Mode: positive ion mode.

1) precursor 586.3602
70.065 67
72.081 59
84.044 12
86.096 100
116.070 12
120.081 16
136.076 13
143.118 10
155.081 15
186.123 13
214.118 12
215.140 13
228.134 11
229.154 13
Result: Fragments with one fitting formula: 116.070 C5H10NO2+, 86.096 C5H12N+, 84.044 C4H6NO+, 72.081 C4H10N+, 70.065 C4H8N+. Possible markers: 86.096 (leucine or isoleucine immonium), 70.065 (proline immonium). No formula scored well. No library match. RT 131 s.

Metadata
Species: Mus musculus
MS platform: Q Exactive
Preparation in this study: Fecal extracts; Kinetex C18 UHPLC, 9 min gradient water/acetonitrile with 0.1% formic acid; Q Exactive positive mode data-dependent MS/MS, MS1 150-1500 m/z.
Sample: strain: C57BL/6N; material: feces; method: C18 UHPLC, Q Exactive, positive mode
Dataset: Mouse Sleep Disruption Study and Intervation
